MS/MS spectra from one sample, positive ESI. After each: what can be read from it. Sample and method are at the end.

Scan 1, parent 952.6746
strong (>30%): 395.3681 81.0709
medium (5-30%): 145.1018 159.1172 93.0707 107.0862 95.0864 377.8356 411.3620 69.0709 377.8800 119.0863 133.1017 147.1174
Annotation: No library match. No confident formula. By mass alone: 159.1172 C12H15+, 147.1174 C11H15+, 145.1018 C11H13+, 119.0863 C9H11+, 107.0862 C8H11+, 95.0864 C7H11+, 93.0707 C7H9+, 81.0709 C6H9+, 69.0709 C5H9+. It comes off at 7.3 min.

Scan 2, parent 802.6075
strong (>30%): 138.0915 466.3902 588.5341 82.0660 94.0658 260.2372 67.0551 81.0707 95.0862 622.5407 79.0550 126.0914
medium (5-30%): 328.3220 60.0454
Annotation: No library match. No confident formula. By mass alone: 95.0862 C7H11+, 94.0658 C6H8N+, 82.0660 C5H8N+, 81.0707 C6H9+, 79.0550 C6H7+, 67.0551 C5H7+, 60.0454 C2H6NO+. It comes off at 7.4 min.

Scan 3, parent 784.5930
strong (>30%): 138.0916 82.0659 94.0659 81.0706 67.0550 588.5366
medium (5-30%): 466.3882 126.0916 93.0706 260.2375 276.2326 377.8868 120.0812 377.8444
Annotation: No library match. No confident formula. By mass alone: 120.0812 C8H10N+, 94.0659 C6H8N+, 93.0706 C7H9+, 82.0659 C5H8N+, 81.0706 C6H9+, 67.0550 C5H7+. It comes off at 7.4 min.

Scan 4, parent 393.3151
strong (>30%): 393.3151 [C28H41O+ (precursor)] 268.1825 [C19H24O+•] 69.0708 [C5H9+]
medium (5-30%): 253.1591 [C18H21O+] 83.0864 [C6H11+] 57.0709 [C4H9+] 109.1015 [C8H13+] 267.1745 [C19H23O+] 81.0705 [C6H9+]
weak (<5%): 269.1903 [C19H25O+] 95.0860 [C7H11+] 377.8578 157.1017 [C12H13+] 224.1564
Annotation: [M+H]+ of C28H40O; best candidate, uncertain: Ergosta-4,6,8(14),22-tetraen-3-one, CC(C)C(C)C=CC(C)C1CCC2=C3C=CC4=CC(=O)CCC4(C)C3CCC21C. Confidence 0.66. It comes off at 7.4 min.
Structure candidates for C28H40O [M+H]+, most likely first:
  Ergosta-4,6,8(14),22-tetraen-3-one, CC(C)C(C)C=CC(C)C1CCC2=C3C=CC4=CC(=O)CCC4(C)C3CCC21C: 0.66
  other: 0.34

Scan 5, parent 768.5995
strong (>30%): 260.2376 [C18H30N+] 588.5362 [C38H70NO3+] 750.5916 [C44H80NO8+] 67.0552 [C5H7+]
medium (5-30%): 81.0705 [C6H9+] 95.0861 [C7H11+] 82.0660 [C5H8N+] 377.8520 243.2106 [C18H27+] 377.8945 131.0861 [C10H11+] 570.5273 [C38H68NO2+] 109.1017 [C8H13+] 79.0551 [C6H7+]
Annotation: Likely the lipid HexCer 38:3;O3 (C44H81NO9, [M+H]+). Confidence 0.71. It comes off at 7.4 min.

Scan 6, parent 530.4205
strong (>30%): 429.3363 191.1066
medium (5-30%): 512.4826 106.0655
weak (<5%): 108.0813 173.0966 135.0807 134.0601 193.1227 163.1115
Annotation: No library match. Candidate ion formulas, none certain: C33H56NO4+ (87% of fragment height). Under C33H56NO4+: fragment formulas: 429.3363 C28H45O3+, 191.1066 C12H15O2+, 106.0655 C7H8N+. It comes off at 7.6 min.

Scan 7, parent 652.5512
strong (>30%): 589.4834 [C37H65O5+] 277.2168 [C18H29O2+]
medium (5-30%): 313.2744 [C19H37O3+] 81.0708 [C6H9+] 351.2540 [C21H35O4+] 151.1122 [C10H15O+] 79.0552 [C6H7+] 93.0707 [C7H9+] 105.0706 [C8H9+] 67.0552 [C5H7+]
weak (<5%): 95.0863 [C7H11+] 69.0709 [C5H9+] 607.5043 109.1019
Annotation: Ion formula probably C39H74NO6+. It comes off at 7.7 min.

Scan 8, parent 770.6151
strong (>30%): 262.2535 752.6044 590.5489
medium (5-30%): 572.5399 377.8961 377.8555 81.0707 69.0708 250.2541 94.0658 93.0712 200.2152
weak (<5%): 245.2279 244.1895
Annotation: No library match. No confident formula. Losses from the precursor: H2O to 752.6044. By mass alone: 94.0658 C6H8N+, 93.0712 C7H9+, 81.0707 C6H9+, 69.0708 C5H9+. It comes off at 8.2 min.

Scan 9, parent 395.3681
strong (>30%): 395.3682 [C29H47+ (precursor)] 81.0708 [C6H9+] 133.1018 145.1011 [C11H13+] 159.1173 [C12H15+]
medium (5-30%): 95.0863 [C7H11+] 377.9120 107.0860 [C8H11+] 109.1018 [C8H13+] 67.0553 [C5H7+] 147.1169 [C11H15+] 71.0863 [C5H11+] 57.0708 [C4H9+] 69.0709 [C5H9+]
Annotation: C29H47+; most likely C29H50O2 as [M+H-2H2O]+. No structure assigned. Confidence 0.83. It comes off at 8.4 min.

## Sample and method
Source: Plumbago aphylla
MS platform: Q Exactive
Material: leaves
Method: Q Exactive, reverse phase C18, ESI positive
Extract: ethyl acetate (100%)
Title: sdiv ecometabolomics toydataset
Repository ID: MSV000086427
